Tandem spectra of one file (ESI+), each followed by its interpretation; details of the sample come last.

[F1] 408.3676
strong (>30%): 89.060 133.086 195.123 [C8H19O5+]
medium (5-30%): 57.070 [C4H9+] 71.086 [C5H11+] 81.019 [CH5O4+] 85.102 [C6H13+] 94.027 107.070 [C4H11O3+] 151.096 177.113 250.178
weak (<5%): 74.097 266.174
Assignment: Ion C22H50NO5+, likely [M+NH4]+ of C22H46O5; structure open. (p = 0.73).
Structure candidates for C22H46O5 [M+NH4]+, most likely first: 2-[2-[2-(2-tetradecoxyethoxy)ethoxy]ethoxy]ethanol, CCCCCCCCCCCCCCOCCOCCOCCOCCO, p=0.41; none of these, p=0.59

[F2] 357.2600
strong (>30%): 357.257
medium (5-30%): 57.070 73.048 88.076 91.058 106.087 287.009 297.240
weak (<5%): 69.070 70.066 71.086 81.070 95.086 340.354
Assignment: Precursor loses C2H4O2 to 297.240. Small ions: 106.087 C4H12NO2+, 95.086 C7H11+, 88.076 C4H10NO+, 81.070 C6H9+, 71.086 C5H11+, 70.066 C4H8N+, 69.070 C5H9+, 57.070 C4H9+.

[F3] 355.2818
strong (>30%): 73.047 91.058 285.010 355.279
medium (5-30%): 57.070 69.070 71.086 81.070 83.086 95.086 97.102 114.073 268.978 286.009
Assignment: Reads as siloxane background ion. (p = 0.95).

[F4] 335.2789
strong (>30%): 57.070 [C4H9+] 71.086 [C5H11+] 85.101 [C6H13+] 89.060
medium (5-30%): 83.086 [C6H11+] 133.086
weak (<5%): 59.050 [C3H7O+] 69.070 [C5H9+] 73.066 81.070 [C6H9+] 95.086 97.102 107.070 195.123
Assignment: Tentatively 2-[2-[2-(2-decoxyethoxy)ethoxy]ethoxy]ethanol, CCCCCCCCCCOCCOCCOCCOCCO or a related isomer (C18H38O5, [M+H]+). Likely class: Organooxygen compounds. (p = 0.69).
Structure candidates for C18H38O5 [M+H]+, most likely first: 2-[2-[2-(2-decoxyethoxy)ethoxy]ethoxy]ethanol, CCCCCCCCCCOCCOCCOCCOCCO, p=0.69; none of these, p=0.31

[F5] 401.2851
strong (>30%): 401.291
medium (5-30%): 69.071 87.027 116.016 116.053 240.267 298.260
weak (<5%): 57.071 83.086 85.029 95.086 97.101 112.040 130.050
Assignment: Small ions: 130.050 C5H8NO3+, 112.040 C5H6NO2+, 97.101 C7H13+, 95.086 C7H11+, 85.029 C4H5O2+, 83.086 C6H11+, 69.071 C5H9+, 57.071 C4H9+.

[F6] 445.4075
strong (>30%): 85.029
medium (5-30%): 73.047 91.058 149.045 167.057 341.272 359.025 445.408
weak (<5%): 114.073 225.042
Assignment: Small ions: 149.045 C5H9O5+, 85.029 C4H5O2+.

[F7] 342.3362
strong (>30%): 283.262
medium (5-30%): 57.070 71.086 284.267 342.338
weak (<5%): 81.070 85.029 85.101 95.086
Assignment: The ion is C21H44NO2+.

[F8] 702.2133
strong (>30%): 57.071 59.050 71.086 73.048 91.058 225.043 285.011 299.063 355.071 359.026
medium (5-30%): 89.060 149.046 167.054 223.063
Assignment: Small ions: 89.060 C4H9O2+, 71.086 C5H11+, 59.050 C3H7O+, 57.071 C4H9+.

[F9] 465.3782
strong (>30%): 57.070 [C4H9+] 59.050 [C3H7O+] 71.086 [C5H11+]
medium (5-30%): 57.035 [C3H5O+] 69.070 [C5H9+] 89.061 115.075 [C6H11O2+] 117.091 [C6H13O2+] 167.992
weak (<5%): 83.086 [C6H11+] 95.086 97.102 [C7H13+] 133.086 293.302
Assignment: Ion C25H53O7+, likely [M+H]+ of C25H52O7; structure open. (p = 0.86).

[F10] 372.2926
strong (>30%): 55.055 [C4H7+] 69.070 [C5H9+] 73.048 76.022 [C2H6NS+] 81.071 [C6H9+] 83.086 [C6H11+] 87.027 [C4H7S+] 95.086 [C7H11+] 97.101 [C7H13+] 268.299 326.286 372.293 [C21H42NO2S+ precursor]
medium (5-30%): 57.071 [C4H9+] 91.058 [C4H11S+]
Assignment: Ion C21H42NO2S+, likely [M+H]+ of C21H41NO2S; structure open. Likely class: Carboxylic acids and derivatives. (p = 0.90).
Structure candidates for C21H41NO2S [M+H]+, most likely first: CCCCCCCCCCCCCCCCCC1NC(C(=O)O)CS1 (in silico), p=0.20; none of these, p=0.80

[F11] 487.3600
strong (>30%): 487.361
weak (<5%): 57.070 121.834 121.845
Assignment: The ion is C25H52NaO7+. This ion alone may not settle the call.

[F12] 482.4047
strong (>30%): 57.070 [C4H9+] 59.050 [C3H7O+] 71.086 [C5H11+]
medium (5-30%): 57.034 [C3H5O+] 69.070 [C5H9+] 85.101 [C6H13+] 89.061 104.108 117.091 [C6H13O2+] 133.086 341.304
weak (<5%): 62.061 83.086 [C6H11+] 97.102 [C7H13+]
Assignment: Tentatively CCCCCCCCCCCCCOCCOCCOCCOCCOCCOCCO or a related isomer (C25H52O7, [M+NH4]+). (p = 0.51).
Structure candidates for C25H52O7 [M+NH4]+, most likely first: CCCCCCCCCCCCCOCCOCCOCCOCCOCCOCCO, p=0.20; none of these, p=0.80

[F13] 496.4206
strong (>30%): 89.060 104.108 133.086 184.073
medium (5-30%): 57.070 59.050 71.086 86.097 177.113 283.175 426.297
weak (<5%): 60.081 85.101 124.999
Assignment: Small ions: 104.108 C5H14NO+, 89.060 C4H9O2+, 86.097 C5H12N+, 71.086 C5H11+, 59.050 C3H7O+, 57.070 C4H9+.

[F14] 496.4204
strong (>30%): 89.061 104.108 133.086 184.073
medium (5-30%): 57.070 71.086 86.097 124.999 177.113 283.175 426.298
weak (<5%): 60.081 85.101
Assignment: Small ions: 104.108 C5H14NO+, 89.061 C4H9O2+, 86.097 C5H12N+, 71.086 C5H11+, 57.070 C4H9+.

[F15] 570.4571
strong (>30%): 57.070 [C4H9+] 59.050 [C3H7O+] 71.086 [C5H11+]
medium (5-30%): 57.034 [C3H5O+] 89.061 [C4H9O2+] 117.091 [C6H13O2+] 133.086 [C6H13O3+]
weak (<5%): 69.070 83.086 97.102 113.133 [C8H17+]
Assignment: Tentatively CCCCCCCCCCCCOCCCOCCOCCOCCOCCOCCOCCOCCO or a related isomer (C29H60O9, [M+NH4]+). (p = 0.51).

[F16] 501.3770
strong (>30%): 501.378 [C26H54NaO7+ precursor]
weak (<5%): 57.071 [C4H9+] 71.086 [C5H11+] 73.066 [C4H9O+] 75.026 83.086 [C6H11+] 85.102 [C6H13+] 89.060 114.067 116.071 119.053 133.086 167.054 305.157 [C12H26NaO7+ (C14H28 lost)]
Assignment: Tentatively 3,6,9,12,15,18-Hexaoxadotriacontan-1-ol, CCCCCCCCCCCCCCOCCOCCOCCOCCOCCOCCO or a related isomer (C26H54O7, [M+Na]+). This ion alone may not settle the call. (p = 0.50).

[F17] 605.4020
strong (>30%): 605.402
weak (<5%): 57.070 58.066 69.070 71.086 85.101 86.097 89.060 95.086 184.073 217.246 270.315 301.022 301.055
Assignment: Small ions: 95.086 C7H11+, 89.060 C4H9O2+, 86.097 C5H12N+, 85.101 C6H13+, 71.086 C5H11+, 69.070 C5H9+, 58.066 C3H8N+, 57.070 C4H9+.

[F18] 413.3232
strong (>30%): 413.326 [C22H46NaO5+ precursor]
weak (<5%): 71.086 [C5H11+] 85.029 [C4H5O2+]
Assignment: Ion C22H46NaO5+, likely [M+Na]+ of C22H46O5; structure open. This ion alone may not settle the call. (p = 0.72).

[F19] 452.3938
strong (>30%): 89.060 133.086
medium (5-30%): 57.070 [C4H9+] 71.086 [C5H11+] 177.111 239.148 280.297
weak (<5%): 59.050 151.096
Assignment: Tentatively CCCCCCCCCCCCCCOCCOCCOCCOCCOCCO or a related isomer (C24H50O6, [M+NH4]+). Likely class: Organooxygen compounds. (p = 0.54).
Structure candidates for C24H50O6 [M+NH4]+, most likely first: CCCCCCCCCCCCCCOCCOCCOCCOCCOCCO, p=0.54; none of these, p=0.46

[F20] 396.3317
strong (>30%): 57.071 [C4H9+] 71.086 [C5H11+] 89.060 [C4H9O2+] 133.086 [C6H13O3+]
medium (5-30%): 85.101 [C6H13+]
weak (<5%): 73.047 73.066 [C4H9O+] 83.086 177.112 [C8H17O4+] 239.151
Assignment: Tentatively 2-[2-[2-[2-(2-decoxyethoxy)ethoxy]ethoxy]ethoxy]ethanol, CCCCCCCCCCOCCOCCOCCOCCOCCO or a related isomer (C20H42O6, [M+NH4]+). (p = 0.52).
Structure candidates for C20H42O6 [M+NH4]+, most likely first: 2-[2-[2-[2-(2-decoxyethoxy)ethoxy]ethoxy]ethoxy]ethanol, CCCCCCCCCCOCCOCCOCCOCCOCCO, p=0.34; none of these, p=0.66

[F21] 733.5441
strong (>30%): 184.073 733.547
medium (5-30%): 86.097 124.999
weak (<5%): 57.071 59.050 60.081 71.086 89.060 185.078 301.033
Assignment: Small ions: 86.097 C5H12N+, 59.050 C3H7O+, 57.071 C4H9+.

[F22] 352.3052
strong (>30%): 57.070 [C4H9+] 71.086 [C5H11+] 85.101 [C6H13+] 89.060 133.086
medium (5-30%): 81.070 [C6H9+] 83.086 [C6H11+] 195.123 [C8H19O5+ (C10H23N lost)] 239.199 295.258
weak (<5%): 69.070 [C5H9+] 107.070 [C4H11O3+] 151.096 334.295
Assignment: Tentatively 2-[2-[2-(2-decoxyethoxy)ethoxy]ethoxy]ethanol, CCCCCCCCCCOCCOCCOCCOCCO or a related isomer (C18H38O5, [M+NH4]+). (p = 0.57).
Structure candidates for C18H38O5 [M+NH4]+, most likely first: 2-[2-[2-(2-decoxyethoxy)ethoxy]ethoxy]ethanol, CCCCCCCCCCOCCOCCOCCOCCO, p=0.57; 2-[2-[2-[2-(8-methylnonoxy)ethoxy]ethoxy]ethoxy]ethanol, CC(C)CCCCCCCOCCOCCOCCOCCO, p=0.08; none of these, p=0.35

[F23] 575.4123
strong (>30%): 575.414 [C29H60NaO9+ precursor]
weak (<5%): 57.070 [C4H9+] 63.933 63.937 67.055 [C5H7+] 69.070 [C5H9+] 71.086 [C5H11+] 81.070 [C6H9+] 95.086 [C7H11+] 104.108 109.102 [C8H13+] 133.101 [C10H13+] 143.845 143.860
Assignment: The ion is C29H60NaO9+. This ion alone may not settle the call. (p = 0.98).

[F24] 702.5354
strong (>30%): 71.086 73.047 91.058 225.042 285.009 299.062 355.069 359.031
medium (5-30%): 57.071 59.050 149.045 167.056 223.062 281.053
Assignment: Small ions: 149.045 C5H9O5+, 71.086 C5H11+, 59.050 C3H7O+, 57.071 C4H9+.

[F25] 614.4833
strong (>30%): 57.070 [C4H9+] 59.050 [C3H7O+] 71.086 [C5H11+]
medium (5-30%): 57.034 [C3H5O+] 89.061 [C4H9O2+] 113.133 [C8H17+] 117.091 [C6H13O2+] 133.086 [C6H13O3+]
weak (<5%): 69.071 83.086 97.102
Assignment: Tentatively CCCCCCCCCCCCCOCCOCCOCCOCCOCCOCCOCCOCCOCCO or a related isomer (C31H64O10, [M+NH4]+). (p = 0.52).
Structure candidates for C31H64O10 [M+NH4]+, most likely first: CCCCCCCCCCCCCOCCOCCOCCOCCOCCOCCOCCOCCOCCO, p=0.09; CCCCCCCCCCOCC(C)OCC(C)OCC(C)OCCOCCOCCOCCOCCOCCO, p=0.07; CCCCCCCOCC(C)OCC(C)OCC(C)OCC(C)OCC(C)OCC(C)OCCOCCOCCO (in silico), p=0.05; none of these, p=0.79

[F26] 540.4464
strong (>30%): 59.050 [C3H7O+] 71.086 [C5H11+] 89.060 133.086
medium (5-30%): 57.071 [C4H9+] 117.091 [C6H13O2+] 177.113
weak (<5%): 87.045
Assignment: Tentatively CCCCCCCCCCCCCCOCCOCCOCCOCCOCCOCCOCCO or a related isomer (C28H58O8, [M+NH4]+). Likely class: Organooxygen compounds. (p = 0.52).
Structure candidates for C28H58O8 [M+NH4]+, most likely first: CCCCCCCCCCCCCCOCCOCCOCCOCCOCCOCCOCCO, p=0.29; CCCCCCCCCCCCOCC(C)OCC(C)OCCOCCOCCOCCOCCO, p=0.17; CCCCCCCCCCCCCOCC(C)OCCOCCOCCOCCOCCOCCO, p=0.10; none of these, p=0.44

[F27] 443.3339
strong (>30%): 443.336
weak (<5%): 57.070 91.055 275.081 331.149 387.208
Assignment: The ion is C23H48NaO6+. This ion alone may not settle the call.

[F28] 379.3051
strong (>30%): 57.070 [C4H9+] 71.086 [C5H11+] 85.102 [C6H13+] 89.060 [C4H9O2+]
medium (5-30%): 59.050 [C3H7O+] 73.066 [C4H9O+] 87.045 [C4H7O2+] 115.075 [C6H11O2+] 133.086 [C6H13O3+] 267.230 323.289
weak (<5%): 69.070 83.086 [C6H11+]
Assignment: Tentatively 2-[2-[2-[2-(2-decoxyethoxy)ethoxy]ethoxy]ethoxy]ethanol, CCCCCCCCCCOCCOCCOCCOCCOCCO or a related isomer (C20H42O6, [M+H]+). (p = 0.61).
Structure candidates for C20H42O6 [M+H]+, most likely first: 2-[2-[2-[2-(2-decoxyethoxy)ethoxy]ethoxy]ethoxy]ethanol, CCCCCCCCCCOCCOCCOCCOCCOCCO, p=0.61; CCCCCCC(C)CCOCCOCCOCCOCCOCCO, p=0.03; none of these, p=0.36

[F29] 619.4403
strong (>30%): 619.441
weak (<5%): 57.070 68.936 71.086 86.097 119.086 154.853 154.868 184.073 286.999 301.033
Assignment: Small ions: 119.086 C9H11+, 86.097 C5H12N+, 71.086 C5H11+, 57.070 C4H9+.

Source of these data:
Source given for the study: Rattus norvegicus
Instrument: Thermo Q Exactive HF-X Orbitrap
Preparation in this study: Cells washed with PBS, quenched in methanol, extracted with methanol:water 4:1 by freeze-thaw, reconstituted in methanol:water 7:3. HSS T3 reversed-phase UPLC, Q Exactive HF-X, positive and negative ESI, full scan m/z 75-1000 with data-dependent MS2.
Sample: method: positive ion mode, reversed phase HSS T3; material: Rat H9C2 cell line; chromatography: Reversed phase; ACQUITY UPLC HSS T3 (100 x 2.1mm,1.8um)
Project: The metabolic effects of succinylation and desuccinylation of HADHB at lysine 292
